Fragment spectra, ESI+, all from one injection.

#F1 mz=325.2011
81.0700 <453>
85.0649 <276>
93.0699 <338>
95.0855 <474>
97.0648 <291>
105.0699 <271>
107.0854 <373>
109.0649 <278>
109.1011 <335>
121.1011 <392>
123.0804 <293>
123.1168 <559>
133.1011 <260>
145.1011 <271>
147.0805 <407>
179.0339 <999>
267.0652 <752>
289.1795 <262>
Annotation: Ion C18H29O5+, likely [M+H]+ of C18H28O5; structure open. (p = 0.91). RT = 8.1 min.
Annotated peaks: 81.0700 C6H9+ | 85.0649 C5H9O+ | 93.0699 C7H9+ | 95.0855 C7H11+ | 97.0648 C6H9O+ | 105.0699 C8H9+ | 107.0854 C8H11+ | 109.0649 C7H9O+ | 109.1011 C8H13+ | 121.1011 C9H13+ | 123.0804 C8H11O+ | 123.1168 C9H15+ | 133.1011 C10H13+ | 145.1011 C11H13+ | 147.0805 C10H11O+ | 289.1795 C18H25O3+ (loss of 2 H2O)

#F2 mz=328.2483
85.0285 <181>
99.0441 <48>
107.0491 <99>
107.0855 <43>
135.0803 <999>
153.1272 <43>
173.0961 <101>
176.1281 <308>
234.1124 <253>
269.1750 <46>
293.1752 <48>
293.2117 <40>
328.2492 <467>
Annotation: Ion formula C18H34NO4+; adduct and structure open. A better scan would help confirm this. (p = 0.92). RT = 8.1 min.
Annotated peaks: 85.0285 C4H5O2+ | 99.0441 C5H7O2+ | 107.0491 C7H7O+ | 107.0855 C8H11+ | 135.0803 C9H11O+ | 153.1272 C10H17O+ | 173.0961 C12H13O+ | 176.1281 C8H18NO3+ | 269.1750 C15H25O4+ (loss of C3H9N) | 293.2117 C18H29O3+ (loss of H2O + NH3) | 328.2492 precursor

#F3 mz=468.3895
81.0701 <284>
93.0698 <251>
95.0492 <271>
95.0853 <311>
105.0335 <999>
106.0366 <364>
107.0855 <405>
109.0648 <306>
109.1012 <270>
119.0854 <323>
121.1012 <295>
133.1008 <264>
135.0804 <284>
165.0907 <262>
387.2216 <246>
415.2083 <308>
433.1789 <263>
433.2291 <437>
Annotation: Fragments with one fitting formula: 135.0804 C9H11O+, 133.1008 C10H13+, 121.1012 C9H13+, 119.0854 C9H11+, 109.1012 C8H13+, 109.0648 C7H9O+, 107.0855 C8H11+, 95.0853 C7H11+, 95.0492 C6H7O+, 93.0698 C7H9+, 81.0701 C6H9+. RT = 8.2 min

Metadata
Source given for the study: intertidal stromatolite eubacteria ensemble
MS platform: Q Exactive
Preparation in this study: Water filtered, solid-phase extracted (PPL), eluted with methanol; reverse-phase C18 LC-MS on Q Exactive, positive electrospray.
Setting: stromatolite barrage pool
Method: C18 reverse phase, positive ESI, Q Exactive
Site: S2
Material: pool water (dissolved organic matter)
Title: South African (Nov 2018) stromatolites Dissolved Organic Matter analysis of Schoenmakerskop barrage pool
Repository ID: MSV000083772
